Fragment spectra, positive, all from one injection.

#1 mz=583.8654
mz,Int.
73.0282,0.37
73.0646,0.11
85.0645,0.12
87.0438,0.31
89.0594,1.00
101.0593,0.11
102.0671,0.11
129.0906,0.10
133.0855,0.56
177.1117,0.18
By mass alone: 89.0594 C4H9O2+, 87.0438 C4H7O2+, 85.0645 C5H9O+, 73.0646 C4H9O+, 73.0282 C3H5O2+. Commonly read as 89.0594 (polyethylene glycol unit), though other structures fit. Eluted at 6.6 min.

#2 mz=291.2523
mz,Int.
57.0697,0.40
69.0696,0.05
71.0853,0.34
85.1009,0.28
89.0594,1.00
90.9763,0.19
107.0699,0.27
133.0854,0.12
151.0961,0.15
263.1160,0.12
[M+H]+ of C16H34O4; a weak lead is 2-[2-(2-decoxyethoxy)ethoxy]ethanol, CCCCCCCCCCOCCOCCOCCO or something close to it. Eluted at 6.7 min.
Structure candidates for C16H34O4 [M+H]+, most likely first: 2-[2-(2-decoxyethoxy)ethoxy]ethanol, CCCCCCCCCCOCCOCCOCCO 0.54 | 2-[2-(2-decan-2-yloxyethoxy)ethoxy]ethanol, CCCCCCCCC(C)OCCOCCOCCO 0.04 | other 0.42

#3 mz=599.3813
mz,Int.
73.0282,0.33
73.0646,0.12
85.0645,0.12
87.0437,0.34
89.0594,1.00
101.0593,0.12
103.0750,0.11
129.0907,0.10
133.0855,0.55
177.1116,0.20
By mass alone: 101.0593 C5H9O2+, 89.0594 C4H9O2+, 87.0437 C4H7O2+, 85.0645 C5H9O+, 73.0282 C3H5O2+. Commonly read as 89.0594 (polyethylene glycol unit), though other structures fit. Eluted at 6.7 min.

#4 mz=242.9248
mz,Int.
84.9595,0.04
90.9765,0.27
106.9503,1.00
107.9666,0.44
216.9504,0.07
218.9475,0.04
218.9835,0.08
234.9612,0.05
Reads as inorganic or metal-containing ion. Eluted at 6.6 min.

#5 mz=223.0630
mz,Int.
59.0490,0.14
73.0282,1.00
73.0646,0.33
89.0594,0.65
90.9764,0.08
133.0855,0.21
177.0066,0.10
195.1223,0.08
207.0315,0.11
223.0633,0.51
By mass alone: 89.0594 C4H9O2+, 73.0646 C4H9O+, 73.0282 C3H5O2+, 59.0490 C3H7O+. Commonly read as 89.0594 (polyethylene glycol unit), though other structures fit. Eluted at 6.7 min.

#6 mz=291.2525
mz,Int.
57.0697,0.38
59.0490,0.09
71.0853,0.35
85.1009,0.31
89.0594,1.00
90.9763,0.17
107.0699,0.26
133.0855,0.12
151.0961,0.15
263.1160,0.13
[M+H]+ of C16H34O4; a weak lead is 2-[2-(2-decoxyethoxy)ethoxy]ethanol, CCCCCCCCCCOCCOCCOCCO or something close to it. Likely class: Organooxygen compounds. Eluted at 6.7 min.
Structure candidates for C16H34O4 [M+H]+, most likely first: 2-[2-(2-decoxyethoxy)ethoxy]ethanol, CCCCCCCCCCOCCOCCOCCO 0.55 | 2-[2-(2-decan-2-yloxyethoxy)ethoxy]ethanol, CCCCCCCCC(C)OCCOCCOCCO 0.04 | other 0.41

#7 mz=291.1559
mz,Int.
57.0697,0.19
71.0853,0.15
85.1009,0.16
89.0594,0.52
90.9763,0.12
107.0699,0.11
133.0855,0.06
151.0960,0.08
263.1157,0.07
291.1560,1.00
Candidate ion formulas, none certain: C15H24NaO4+ (score 0.12, explains 76%). By mass alone: 107.0699 C4H11O3+, 89.0594 C4H9O2+, 85.1009 C6H13+, 71.0853 C5H11+, 57.0697 C4H9+. Commonly read as 89.0594 (polyethylene glycol unit), though other structures fit. Eluted at 6.6 min.

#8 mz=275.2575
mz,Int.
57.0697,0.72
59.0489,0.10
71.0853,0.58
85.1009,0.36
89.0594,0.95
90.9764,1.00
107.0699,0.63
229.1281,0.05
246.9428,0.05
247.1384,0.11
Peaks explained: 107.0699 C4H11O3+, 85.1009 C6H13+, 71.0853 C5H11+, 59.0489 C3H7O+, 57.0697 C4H9+. Ion formula C16H35O3+; adduct and structure open. Likely class: Organooxygen compounds. Eluted at 6.6 min.

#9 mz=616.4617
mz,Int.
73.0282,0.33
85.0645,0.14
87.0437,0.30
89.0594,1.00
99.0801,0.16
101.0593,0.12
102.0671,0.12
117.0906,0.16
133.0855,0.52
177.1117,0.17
Likely formula C30H62O11 ([M+NH4]+, ion C30H66NO11+). Eluted at 6.7 min.

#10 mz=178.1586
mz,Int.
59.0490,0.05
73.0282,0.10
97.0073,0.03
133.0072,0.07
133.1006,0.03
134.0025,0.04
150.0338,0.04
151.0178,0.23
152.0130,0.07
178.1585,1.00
Likely formula C12H19N ([M+H]+, ion C12H20N+). Eluted at 6.6 min.

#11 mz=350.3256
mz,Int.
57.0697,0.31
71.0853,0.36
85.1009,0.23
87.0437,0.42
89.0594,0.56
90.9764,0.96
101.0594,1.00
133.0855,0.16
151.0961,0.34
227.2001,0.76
Fragment formulas: 101.0594 C5H9O2+, 87.0437 C4H7O2+. Likely formula C19H40O4 ([M+NH4]+, ion C19H44NO4+). Likely class: Organooxygen compounds. Eluted at 6.7 min.
Structure candidates for C19H40O4 [M+NH4]+, most likely first: 2-[2-(2-tridecoxyethoxy)ethoxy]ethanol, CCCCCCCCCCCCCOCCOCCOCCO 0.45 | 2-[2-[2-(11-methyldodecoxy)ethoxy]ethoxy]ethanol, CC(C)CCCCCCCCCCOCCOCCOCCO 0.05 | other 0.50

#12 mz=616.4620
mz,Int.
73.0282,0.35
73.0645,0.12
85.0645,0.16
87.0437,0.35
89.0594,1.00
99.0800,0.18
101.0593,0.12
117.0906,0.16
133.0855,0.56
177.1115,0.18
Likely formula C30H62O11 ([M+NH4]+, ion C30H66NO11+). Eluted at 6.7 min.

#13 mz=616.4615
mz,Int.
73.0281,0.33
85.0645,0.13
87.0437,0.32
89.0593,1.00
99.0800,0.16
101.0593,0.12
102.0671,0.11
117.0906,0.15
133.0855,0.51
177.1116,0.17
Likely formula C30H62O11 ([M+NH4]+, ion C30H66NO11+). Eluted at 6.7 min.

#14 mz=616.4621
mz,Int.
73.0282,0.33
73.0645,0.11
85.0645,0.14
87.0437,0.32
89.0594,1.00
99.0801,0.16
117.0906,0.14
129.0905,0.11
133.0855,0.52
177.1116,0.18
Fragment formulas: 89.0594 C4H9O2+, 87.0437 C4H7O2+, 73.0282 C3H5O2+. Likely formula C30H62O11 ([M+NH4]+, ion C30H66NO11+). Eluted at 6.7 min.

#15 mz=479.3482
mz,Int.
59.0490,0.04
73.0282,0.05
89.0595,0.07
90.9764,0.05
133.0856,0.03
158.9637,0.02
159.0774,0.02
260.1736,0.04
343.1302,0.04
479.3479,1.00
By mass alone: 89.0595 C4H9O2+, 73.0282 C3H5O2+, 59.0490 C3H7O+. Commonly read as 89.0595 (polyethylene glycol unit), though other structures fit. Eluted at 6.7 min.

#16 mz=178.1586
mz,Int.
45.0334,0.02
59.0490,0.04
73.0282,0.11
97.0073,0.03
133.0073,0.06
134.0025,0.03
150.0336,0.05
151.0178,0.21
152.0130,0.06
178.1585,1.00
Tentative composition C12H20N+. Eluted at 6.6 min.

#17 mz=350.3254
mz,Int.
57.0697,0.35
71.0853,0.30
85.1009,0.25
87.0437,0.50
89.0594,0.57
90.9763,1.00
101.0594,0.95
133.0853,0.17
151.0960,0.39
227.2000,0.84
Fragments: 151.0960 C6H15O4+, 101.0594 C5H9O2+, 87.0437 C4H7O2+, 57.0697 C4H9+. Likely formula C19H40O4 ([M+NH4]+, ion C19H44NO4+). Likely class: Organooxygen compounds. Eluted at 6.7 min.
Structure candidates for C19H40O4 [M+NH4]+, most likely first: 2-[2-(2-tridecoxyethoxy)ethoxy]ethanol, CCCCCCCCCCCCCOCCOCCOCCO 0.45 | 2-[2-[2-(11-methyldodecoxy)ethoxy]ethoxy]ethanol, CC(C)CCCCCCCCCCOCCOCCOCCO 0.05 | other 0.50

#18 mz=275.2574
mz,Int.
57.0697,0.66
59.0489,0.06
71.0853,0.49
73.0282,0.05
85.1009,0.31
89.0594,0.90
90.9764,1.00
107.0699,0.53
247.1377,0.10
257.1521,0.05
Main product ions: 107.0699 C4H11O3+, 85.1009 C6H13+, 71.0853 C5H11+, 57.0697 C4H9+. Ion formula C16H35O3+; adduct and structure open. Likely class: Organooxygen compounds. Eluted at 6.6 min.

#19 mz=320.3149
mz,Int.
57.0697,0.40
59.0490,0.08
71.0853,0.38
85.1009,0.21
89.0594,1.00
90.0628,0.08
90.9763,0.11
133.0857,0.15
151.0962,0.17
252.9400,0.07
Tentative composition C18H42NO3+. Eluted at 6.7 min.
Structure candidates for C18H38O3 [M+NH4]+, most likely first: 2-(2-tetradecoxyethoxy)ethanol, CCCCCCCCCCCCCCOCCOCCO 0.23 | other 0.77

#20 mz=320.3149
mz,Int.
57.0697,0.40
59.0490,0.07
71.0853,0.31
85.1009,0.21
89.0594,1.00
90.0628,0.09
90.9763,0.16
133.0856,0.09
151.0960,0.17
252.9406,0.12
Tentative composition C18H42NO3+. Eluted at 6.7 min.
Structure candidates for C18H38O3 [M+NH4]+, most likely first: 2-(2-tetradecoxyethoxy)ethanol, CCCCCCCCCCCCCCOCCOCCO 0.23 | other 0.77

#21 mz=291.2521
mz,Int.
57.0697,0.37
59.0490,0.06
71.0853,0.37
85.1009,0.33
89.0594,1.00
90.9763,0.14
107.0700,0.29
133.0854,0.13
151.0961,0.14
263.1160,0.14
[M+H]+ of C16H34O4; a weak lead is 2-[2-(2-decoxyethoxy)ethoxy]ethanol, CCCCCCCCCCOCCOCCOCCO or something close to it. Likely class: Organooxygen compounds. Eluted at 6.7 min.
Structure candidates for C16H34O4 [M+H]+, most likely first: 2-[2-(2-decoxyethoxy)ethoxy]ethanol, CCCCCCCCCCOCCOCCOCCO 0.54 | 2-[2-(2-decan-2-yloxyethoxy)ethoxy]ethanol, CCCCCCCCC(C)OCCOCCOCCO 0.04 | other 0.42

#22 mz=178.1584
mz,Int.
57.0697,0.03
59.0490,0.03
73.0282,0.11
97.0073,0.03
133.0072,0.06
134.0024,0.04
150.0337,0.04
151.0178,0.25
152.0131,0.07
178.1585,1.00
Tentative composition C12H20N+. Eluted at 6.7 min.

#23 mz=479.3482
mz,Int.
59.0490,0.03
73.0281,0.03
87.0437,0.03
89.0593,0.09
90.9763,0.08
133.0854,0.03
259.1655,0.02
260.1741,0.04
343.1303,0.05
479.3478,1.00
By mass alone: 89.0593 C4H9O2+, 87.0437 C4H7O2+, 73.0281 C3H5O2+, 59.0490 C3H7O+. Commonly read as 89.0593 (polyethylene glycol unit), though other structures fit. Eluted at 6.7 min.

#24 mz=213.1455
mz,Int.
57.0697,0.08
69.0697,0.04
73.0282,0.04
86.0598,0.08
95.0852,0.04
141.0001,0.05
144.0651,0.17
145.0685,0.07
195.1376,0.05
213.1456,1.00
Tentative composition C10H22NaO3+. Eluted at 6.6 min.

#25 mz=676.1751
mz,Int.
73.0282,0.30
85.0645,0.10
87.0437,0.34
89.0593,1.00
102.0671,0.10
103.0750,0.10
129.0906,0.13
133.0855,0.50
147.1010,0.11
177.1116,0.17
Candidate ion formulas, none certain: C20H38NO24+ (score 0.54, explains 80%). By mass alone: 147.1010 C7H15O3+, 129.0906 C7H13O2+, 89.0593 C4H9O2+, 87.0437 C4H7O2+, 73.0282 C3H5O2+. Commonly read as 89.0593 (polyethylene glycol unit), though other structures fit. Eluted at 6.7 min.

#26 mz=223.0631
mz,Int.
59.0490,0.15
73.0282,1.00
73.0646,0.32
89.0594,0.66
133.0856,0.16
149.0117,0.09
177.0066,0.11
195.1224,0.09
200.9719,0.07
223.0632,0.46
By mass alone: 89.0594 C4H9O2+, 73.0646 C4H9O+, 73.0282 C3H5O2+, 59.0490 C3H7O+. Commonly read as 89.0594 (polyethylene glycol unit), though other structures fit. Eluted at 6.7 min.

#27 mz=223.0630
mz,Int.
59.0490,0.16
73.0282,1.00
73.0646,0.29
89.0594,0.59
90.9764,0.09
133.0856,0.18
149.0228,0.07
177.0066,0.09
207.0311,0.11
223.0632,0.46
By mass alone: 89.0594 C4H9O2+, 73.0646 C4H9O+, 73.0282 C3H5O2+, 59.0490 C3H7O+. Commonly read as 89.0594 (polyethylene glycol unit), though other structures fit. Eluted at 6.7 min.

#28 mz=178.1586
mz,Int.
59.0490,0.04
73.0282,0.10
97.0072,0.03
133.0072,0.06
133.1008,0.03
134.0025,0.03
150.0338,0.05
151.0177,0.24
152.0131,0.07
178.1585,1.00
Likely formula C12H19N ([M+H]+, ion C12H20N+). Eluted at 6.6 min.

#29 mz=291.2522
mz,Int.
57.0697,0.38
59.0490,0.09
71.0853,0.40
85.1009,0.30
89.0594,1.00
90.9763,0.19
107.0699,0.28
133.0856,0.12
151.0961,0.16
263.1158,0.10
Fragments: 151.0961 C6H15O4+, 107.0699 C4H11O3+, 85.1009 C6H13+, 71.0853 C5H11+, 59.0490 C3H7O+, 57.0697 C4H9+. [M+H]+ of C16H34O4; a weak lead is 2-[2-(2-decoxyethoxy)ethoxy]ethanol, CCCCCCCCCCOCCOCCOCCO or something close to it. Likely class: Organooxygen compounds. Eluted at 6.6 min.
Structure candidates for C16H34O4 [M+H]+, most likely first: 2-[2-(2-decoxyethoxy)ethoxy]ethanol, CCCCCCCCCCOCCOCCOCCO 0.54 | 2-[2-(2-decan-2-yloxyethoxy)ethoxy]ethanol, CCCCCCCCC(C)OCCOCCOCCO 0.04 | other 0.42

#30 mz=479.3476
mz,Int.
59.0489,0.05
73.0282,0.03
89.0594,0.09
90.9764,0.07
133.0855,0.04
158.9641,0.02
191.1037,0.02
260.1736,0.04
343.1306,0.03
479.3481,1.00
By mass alone: 89.0594 C4H9O2+, 73.0282 C3H5O2+, 59.0489 C3H7O+. Commonly read as 89.0594 (polyethylene glycol unit), though other structures fit. Eluted at 6.7 min.

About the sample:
Organism: Archangium primigenium
Instrument: Orbitrap Fusion
Method: Orbitrap Fusion
Study: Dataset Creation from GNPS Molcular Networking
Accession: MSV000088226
